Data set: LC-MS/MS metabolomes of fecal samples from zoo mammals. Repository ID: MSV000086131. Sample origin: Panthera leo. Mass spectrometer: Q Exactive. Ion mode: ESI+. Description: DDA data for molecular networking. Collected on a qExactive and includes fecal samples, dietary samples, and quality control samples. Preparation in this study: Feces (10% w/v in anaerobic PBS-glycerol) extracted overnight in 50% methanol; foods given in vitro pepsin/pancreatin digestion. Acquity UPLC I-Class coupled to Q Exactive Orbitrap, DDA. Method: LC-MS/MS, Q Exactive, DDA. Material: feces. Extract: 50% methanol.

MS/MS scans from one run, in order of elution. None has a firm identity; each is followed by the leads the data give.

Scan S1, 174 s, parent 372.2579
57.0704 (4, C4H9+), 70.0652 (16), 71.0855 (5, C5H11+), 85.0285 (17, C4H5O2+), 86.0967 (5), 89.0597 (100, C4H9O2+), 101.0597 (15, C5H9O2+), 111.0441 (20, C6H7O2+), 126.0222 (6), 129.0545 (34, C6H9O3+), 133.0860 (79, C6H13O3+), 147.0653 (14, C6H11O4+), 147.1173 (6, C11H15+), 177.1125 (5, C8H17O4+ (loss of C8H21NO4))
ID: C16H38NO8+; most likely C16H34O8 as [M+NH4]+. No structure assigned. Likely class: Organooxygen compounds. This scan alone may not settle the call. Estimated probability 0.81.
Chance of each structure for C16H34O8 [M+NH4]+: CCOCCOCCOCCOCCOCCOCCOCCO: 0.30; CCC(O)COCCOCCOCCOCCOCCOCCO: 0.04; other: 0.66

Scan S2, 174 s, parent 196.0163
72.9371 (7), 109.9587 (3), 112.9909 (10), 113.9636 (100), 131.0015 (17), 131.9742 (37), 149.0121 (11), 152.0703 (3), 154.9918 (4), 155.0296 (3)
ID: Reads as inorganic or metal-containing ion. Estimated probability 0.80.

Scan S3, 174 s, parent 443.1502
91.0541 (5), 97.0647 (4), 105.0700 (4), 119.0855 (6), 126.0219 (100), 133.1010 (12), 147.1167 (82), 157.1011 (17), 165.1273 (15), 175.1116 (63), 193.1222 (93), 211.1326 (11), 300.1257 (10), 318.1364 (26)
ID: By mass alone: 165.1273 C11H17O+, 157.1011 C12H13+, 147.1167 C11H15+, 133.1010 C10H13+, 119.0855 C9H11+, 91.0541 C7H7+. No formula scored well. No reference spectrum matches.

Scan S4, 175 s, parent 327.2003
70.0654 (6), 89.0596 (100, C4H9O2+ (piece *CCOCCO)), 126.0219 (6), 133.0859 (41, C6H13O3+ (piece *CCOCCOCCO)), 153.0702 (6, C12H9+ (loss of C2H22O8)), 196.1074 (12), 233.0362 (8), 269.0323 (6), 270.0268 (6), 278.0361 (22), 279.0359 (4)
ID: Best structure, with high confidence: heptaethylene glycol, OCCOCCOCCOCCOCCOCCOCCO (C14H30O8, [M+H]+). Likely class: Organooxygen compounds. This scan alone may not settle the call. Estimated probability 0.92.
Chance of each structure for C14H30O8 [M+H]+: heptaethylene glycol, OCCOCCOCCOCCOCCOCCOCCO: 0.92; other: 0.08

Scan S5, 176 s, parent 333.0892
70.0652 (66, C4H8N+), 114.0008 (92, C4H4NOS+), 121.0107 (35, C7H5S+), 162.0371 (34, C9H8NS+ (loss of C7H9NO4)), 164.0527 (72, C9H10NS+ (loss of C7H7NO4)), 165.0659 (32, C8H9N2O2+ (loss of C8H8O2S)), 173.1282 (45), 174.0551 (38, C10H8NO2+ (loss of C6H9NO2S)), 190.0321 (34, C10H8NOS+ (loss of C6H9NO3)), 192.0476 (100, C10H10NOS+ (loss of C6H7NO3)), 218.0269 (77, C11H8NO2S+ (loss of C5H9NO2)), 236.0382 (31, C11H10NO3S+ (loss of C5H7NO)), 255.1205 (97), 273.1221 (35)
ID: C16H17N2O4S+; most likely C16H16N2O4S as [M+H]+. No structure assigned. Estimated probability 0.74.
Chance of each structure for C16H18N2O5S [M+H-H2O]+: CC1(C)SC2C(NC(=O)C(O)c3ccccc3)C(=O)N2C1C(=O)O: 0.11; other: 0.89

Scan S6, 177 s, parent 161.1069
72.0809 (3), 114.0372 (18), 133.0346 (15), 138.0339 (3), 144.0808 (100, C10H10N+ (loss of NH3)), 151.0453 (5)
ID: [M+H]+ of C10H12N2, probably Tryptamine, NCCc1c[nH]c2ccccc12. Likely class: Indoles and derivatives. Estimated probability 0.73.
Chance of each structure for C10H12N2 [M+H]+: Tryptamine, NCCc1c[nH]c2ccccc12: 0.73; other: 0.27

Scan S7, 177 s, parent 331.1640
224.1067 (4, C15H14NO+ (loss of C3H9NO3)), 236.1061 (3), 239.1176 (23, C15H15N2O+ (loss of C3H8O3)), 240.1017 (4, C15H14NO2+ (loss of C3H9NO2)), 253.1949 (7), 254.1172 (100, C16H16NO2+ (loss of C2H7NO2)), 268.1328 (4, C17H18NO2+ (loss of CH5NO2)), 271.2051 (7), 281.1284 (7, C17H17N2O2+ (loss of CH6O2)), 282.1119 (16, C17H16NO3+ (loss of CH7NO)), 296.1275 (8, C18H18NO3+ (loss of H2O + NH3)), 299.1390 (16, C17H19N2O3+ (loss of CH4O)), 331.1654 (6, precursor)
ID: C18H23N2O4+; most likely C18H22N2O4 as [M+H]+. No structure assigned. Estimated probability 0.80.

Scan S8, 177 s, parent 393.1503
70.0652 (6, C4H8N+), 106.0651 (48, C7H8N+), 107.0685 (16), 160.0428 (6), 174.0549 (8, C10H8NO2+), 192.0480 (6), 194.0431 (6), 204.0879 (9, C9H10N5O+ (loss of C7H11NO5)), 216.0878 (92, C10H10N5O+ (loss of C6H11NO5)), 230.1034 (9, C11H12N5O+ (loss of C5H9NO5)), 240.0877 (15, C12H10N5O+ (loss of C4H11NO5)), 246.0985 (6, C11H12N5O2+ (loss of C5H9NO4)), 272.1140 (6, C13H14N5O2+ (loss of C3H7NO4)), 300.1087 (100, C14H14N5O3+ (loss of C2H7NO3))
ID: Tentatively COC(=O)NC(C(=O)OC)C(O)Cc1c(C)nc2n(C)c3nc[nH]c3c(=O)n12 (C16H20N6O6, [M+H]+). This scan alone may not settle the call. Estimated probability 0.61.
Chance of each structure for C16H20N6O6 [M+H]+: COC(=O)NC(C(=O)OC)C(O)Cc1c(C)nc2n(C)c3nc[nH]c3c(=O)n12: 0.61; other: 0.39

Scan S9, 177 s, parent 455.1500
109.0648 (6, C7H9O+), 126.0219 (69), 135.1169 (7, C10H15+), 145.1013 (8, C11H13+), 159.1168 (20, C12H15+), 163.1116 (8, C11H15O+), 177.1273 (55, C12H17O+), 187.1116 (27, C13H15O+), 205.1222 (100, C13H17O2+), 206.0479 (4), 234.0793 (29), 302.1411 (6), 312.1259 (8), 330.1361 (15)
ID: C19H28NaO11+; most likely C19H28O11 as [M+Na]+. No structure assigned. This scan alone may not settle the call. Estimated probability 0.89.
Chance of each structure for C19H28O11 [M+Na]+: Cc1ccc(OC2OC(CO)C(O)C(O)C2OC2OC(CO)C(O)C(O)C2O)cc1 (in silico): 0.09; OCC1OC(OC2C(CO)OC(OCc3ccccc3)C(O)C2O)C(O)C(O)C1O: 0.04; other: 0.87

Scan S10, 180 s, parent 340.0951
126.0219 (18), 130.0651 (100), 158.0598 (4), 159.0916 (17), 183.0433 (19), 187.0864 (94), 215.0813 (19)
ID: Formula candidates: C14H18N3O5S+, score 0.87. Top candidate: [M+H]+ of C14H17N3O5S. Assuming C14H18N3O5S+: fragment formulas: 215.0813 C12H11N2O2+, 187.0864 C11H11N2O+, 159.0916 C10H11N2+, 130.0651 C9H8N+, 126.0219 C2H8NO3S+. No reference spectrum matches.

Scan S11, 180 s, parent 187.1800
72.0808 (31, C4H10N+ (loss of C6H13NO)), 99.0802 (6, C6H11O+ (loss of C4H12N2)), 113.0595 (5), 113.9635 (6), 116.9632 (4), 128.1067 (3), 144.0807 (11), 164.9844 (26), 170.0964 (28), 170.1538 (100, C10H20NO+ (loss of NH3)), 187.1803 (32, precursor)
ID: Best ion formula, uncertain: C10H23N2O+. This spectrum alone may not be enough to confirm it. Estimated probability 0.72.
Chance of each structure for C10H22N2O [M+H]+: putrescine-C6:0, CCCCCC(=O)NCCCCN (in silico): 0.10; other: 0.90

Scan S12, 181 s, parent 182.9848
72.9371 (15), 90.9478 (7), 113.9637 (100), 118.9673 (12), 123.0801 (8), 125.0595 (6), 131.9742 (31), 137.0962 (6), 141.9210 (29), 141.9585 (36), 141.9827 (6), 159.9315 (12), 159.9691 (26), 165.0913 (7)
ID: Likely iron adduct ion: FeC5H7N2O2+. Estimated probability 0.93.

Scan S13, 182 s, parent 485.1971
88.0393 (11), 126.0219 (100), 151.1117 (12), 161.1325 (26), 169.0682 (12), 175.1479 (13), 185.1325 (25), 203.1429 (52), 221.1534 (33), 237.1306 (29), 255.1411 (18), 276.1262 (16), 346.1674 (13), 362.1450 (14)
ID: By mass alone: 161.1325 C12H17+, 151.1117 C10H15O+, 88.0393 C3H6NO2+. No formula scored well. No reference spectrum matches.

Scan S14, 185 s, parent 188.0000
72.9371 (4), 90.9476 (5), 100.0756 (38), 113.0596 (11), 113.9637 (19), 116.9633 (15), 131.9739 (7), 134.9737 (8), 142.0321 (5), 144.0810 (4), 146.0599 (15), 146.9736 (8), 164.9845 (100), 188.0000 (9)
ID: Likely iron adduct ion: FeC5H10NO3+. Estimated probability 0.89.

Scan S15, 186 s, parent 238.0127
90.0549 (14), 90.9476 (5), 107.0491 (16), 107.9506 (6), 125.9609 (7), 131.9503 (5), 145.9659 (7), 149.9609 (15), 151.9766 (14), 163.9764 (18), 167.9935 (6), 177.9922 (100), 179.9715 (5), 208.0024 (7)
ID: Reads as inorganic or metal-containing ion. Estimated probability 0.80.

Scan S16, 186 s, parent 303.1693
116.0706 (5, C5H10NO2+ (loss of C12H13NO)), 124.0755 (28, C7H10NO+ (loss of C10H13NO2)), 126.0220 (4), 130.0648 (7, C9H8N+ (loss of C8H15NO3)), 144.0806 (4, C10H10N+ (loss of C7H13NO3)), 159.0918 (16, C10H11N2+ (loss of C7H12O3)), 180.1018 (100, C10H14NO2+ (loss of C7H9NO)), 192.1015 (4, C11H14NO2+ (loss of C6H9NO)), 266.1382 (4), 285.1242 (6)
ID: Best ion formula, uncertain: C17H23N2O3+. Estimated probability 0.53.

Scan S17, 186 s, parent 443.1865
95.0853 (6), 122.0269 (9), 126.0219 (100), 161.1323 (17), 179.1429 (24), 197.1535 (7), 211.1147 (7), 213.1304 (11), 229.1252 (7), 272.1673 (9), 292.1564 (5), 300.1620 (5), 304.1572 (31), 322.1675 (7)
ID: By mass alone: 161.1323 C12H17+, 95.0853 C7H11+. Formula candidates: C17H35N2O7S2+, score 0.09. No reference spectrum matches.

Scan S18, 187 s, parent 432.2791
87.0442 (4, C4H7O2+), 89.0597 (100, C4H9O2+ (piece *CCOCCO)), 133.0858 (71, C6H13O3+ (piece *CCOCCOCCO)), 177.1121 (9, C8H17O4+ (piece *CCOCCOCCOCCO)), 374.0949 (4), 390.0892 (10), 391.0940 (5), 392.1043 (27), 408.0998 (5)
ID: [M+NH4]+ of C18H38O10, probably Nonaethylene glycol, OCCOCCOCCOCCOCCOCCOCCOCCOCCO. Likely class: Organooxygen compounds. Estimated probability 0.84.
Chance of each structure for C18H38O10 [M+NH4]+: Nonaethylene glycol, OCCOCCOCCOCCOCCOCCOCCOCCOCCO: 0.84; other: 0.16

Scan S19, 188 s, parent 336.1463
71.0856 (4, C5H11+), 83.0491 (10, C5H7O+), 83.0855 (4), 99.0803 (5, C6H11O+), 111.0440 (6, C6H7O2+), 126.0219 (100, C2H8NO3S+), 133.1011 (4), 147.1167 (5, C11H15+ (loss of C3H11NO6S)), 151.1116 (14, C10H15O+ (loss of C4H11NO5S)), 165.1275 (5, C11H17O+ (loss of C3H9NO5S)), 193.1223 (4), 236.0584 (4)
ID: Best ion formula, uncertain: C14H26NO6S+. Estimated probability 0.70.

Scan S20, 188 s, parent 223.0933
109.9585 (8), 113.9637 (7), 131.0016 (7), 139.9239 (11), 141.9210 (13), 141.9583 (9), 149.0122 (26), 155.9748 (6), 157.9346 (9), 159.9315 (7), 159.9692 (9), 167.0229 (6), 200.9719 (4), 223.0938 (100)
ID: The ion is C10H16NaO4+. This ion alone may not settle the call.

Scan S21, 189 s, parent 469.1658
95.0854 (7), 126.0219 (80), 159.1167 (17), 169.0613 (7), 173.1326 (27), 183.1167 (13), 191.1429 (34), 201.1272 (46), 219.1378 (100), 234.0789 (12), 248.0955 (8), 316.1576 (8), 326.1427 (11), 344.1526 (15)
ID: By mass alone: 173.1326 C13H17+, 159.1167 C12H15+, 95.0854 C7H11+. No formula scored well. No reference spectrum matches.

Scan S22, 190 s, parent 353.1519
123.0263 (15, C7H7S+), 126.0219 (14, C2H8NO3S+), 130.0499 (15, C5H8NO3+), 154.0685 (13, C8H12NS+ (loss of C9H13NO4)), 161.0419 (54, C10H9S+ (loss of C7H16N2O4)), 164.0706 (14, C9H10NO2+ (loss of C8H15NO2S)), 178.0684 (100, C10H12NS+ (loss of C7H13NO4)), 191.1064 (18, C12H15O2+ (loss of C5H10N2O2S)), 222.0945 (20, C12H16NOS+ (loss of C5H9NO3)), 224.1101 (18, C12H18NOS+ (loss of C5H7NO3)), 248.1100 (46, C14H18NOS+ (loss of C3H7NO3)), 265.1365 (13, C14H21N2OS+ (loss of C3H4O3)), 283.1107 (16, C13H19N2O3S+ (loss of C4H6O)), 294.1151 (15, C15H20NO3S+ (loss of C2H5NO))
ID: Best ion formula, uncertain: C17H25N2O4S+. Estimated probability 0.56.
Chance of each structure for C17H24N2O4S [M+H]+: COCC(=O)NC1C(c2cccs2)N(C(=O)C2CC2)CCC1(C)O: 0.39; other: 0.61

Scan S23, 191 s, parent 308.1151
70.0652 (6, C4H8N+), 91.0542 (6, C7H7+), 95.0854 (6, C7H11+), 109.1012 (5, C8H13+ (loss of C4H9NO6S)), 119.0855 (80, C9H11+ (loss of C3H11NO6S)), 126.0219 (100, C2H8NO3S+ (loss of C10H14O3)), 137.0960 (59, C9H13O+ (loss of C3H9NO5S)), 147.0803 (24, C10H11O+ (loss of C2H11NO5S)), 165.0910 (42, C10H13O2+ (loss of C2H9NO4S)), 262.1104 (8, C11H20NO4S+ (loss of CH2O2)), 272.0953 (4), 290.1051 (16, C12H20NO5S+ (loss of H2O))
ID: A weak lead: FA 10:2;O2 amide of taurine, C12H21NO6S, [M+H]+. Estimated probability 0.51.

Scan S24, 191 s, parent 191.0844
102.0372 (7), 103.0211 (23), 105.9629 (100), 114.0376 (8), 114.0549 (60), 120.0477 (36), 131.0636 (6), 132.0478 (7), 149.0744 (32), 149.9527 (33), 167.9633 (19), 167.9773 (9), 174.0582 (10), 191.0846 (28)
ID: Best ion formula, uncertain: C7H15N2O2S+. This spectrum alone may not be enough to confirm it.

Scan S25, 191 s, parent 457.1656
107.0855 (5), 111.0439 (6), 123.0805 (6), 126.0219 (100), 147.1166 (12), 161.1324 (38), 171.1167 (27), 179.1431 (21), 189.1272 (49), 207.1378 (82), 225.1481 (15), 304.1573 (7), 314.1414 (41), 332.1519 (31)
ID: By mass alone: 171.1167 C13H15+, 161.1324 C12H17+, 147.1166 C11H15+, 123.0805 C8H11O+, 111.0439 C6H7O2+. Formula candidates: C17H33N2O8S2+, score 0.10. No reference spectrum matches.

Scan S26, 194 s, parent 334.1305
81.0698 (13, C6H9+), 107.0490 (10, C7H7O+), 109.0647 (29, C7H9O+), 121.1012 (10, C9H13+), 126.0219 (100, C2H8NO3S+), 131.0855 (11, C10H11+), 145.1011 (29, C11H13+ (loss of C3H11NO6S)), 148.0038 (23), 149.0960 (30, C10H13O+ (loss of C4H11NO5S)), 163.1116 (36, C11H15O+ (loss of C3H9NO5S)), 173.0960 (31, C12H13O+ (loss of C2H11NO5S)), 191.1064 (74, C12H15O2+ (loss of C2H9NO4S)), 215.1271 (10, C11H19O4+ (loss of C3H5NO2S)), 316.1211 (36, C14H22NO5S+ (loss of H2O))
ID: C14H24NO6S+; most likely C14H23NO6S as [M+H]+. No structure assigned. Estimated probability 0.76.

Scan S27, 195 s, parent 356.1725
81.0698 (7, C6H9+), 82.0651 (7, C5H8N+), 84.0810 (6, C5H10N+), 88.0758 (6, C4H10NO+), 93.0699 (8, C7H9+), 95.0855 (14, C7H11+), 99.0802 (9, C6H11O+), 113.0961 (11, C7H13O+), 126.0219 (100, C2H8NO3S+), 128.0179 (8, CH6NO6+), 135.1167 (14, C10H15+), 149.1325 (30, C11H17+), 177.1276 (17, C12H17O+ (loss of C2H13NO6S)), 195.1378 (17, C12H19O2+ (loss of C2H11NO5S))
ID: Best ion formula, uncertain: C14H30NO7S+. This ion alone may not settle the call. Estimated probability 0.87.

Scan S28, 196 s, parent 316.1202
81.0699 (20, C6H9+), 86.0964 (33, C5H12N+), 109.0647 (50, C7H9O+), 126.0219 (100, C2H8NO3S+ (loss of C12H14O2)), 130.0649 (10, C9H8N+ (loss of C5H14O5S)), 145.1006 (44, C11H13+ (loss of C3H9NO5S)), 148.0040 (21), 149.0960 (33, C10H13O+ (loss of C4H9NO4S)), 149.1323 (20, C11H17+ (loss of C3H5NO5S)), 155.0852 (10, C12H11+ (loss of C2H11NO5S)), 157.1335 (33), 163.1116 (29, C11H15O+ (loss of C3H7NO4S)), 173.0966 (38, C12H13O+ (loss of C2H9NO4S)), 191.1063 (77, C12H15O2+ (loss of C2H7NO3S))
ID: Best ion formula, uncertain: C14H22NO5S+. Estimated probability 0.56.

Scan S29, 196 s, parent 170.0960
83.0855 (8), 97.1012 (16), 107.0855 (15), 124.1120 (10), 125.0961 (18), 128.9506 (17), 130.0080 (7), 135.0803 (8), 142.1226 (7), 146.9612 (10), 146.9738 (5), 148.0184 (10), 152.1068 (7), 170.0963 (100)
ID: Best ion formula, uncertain: C12H12N+.
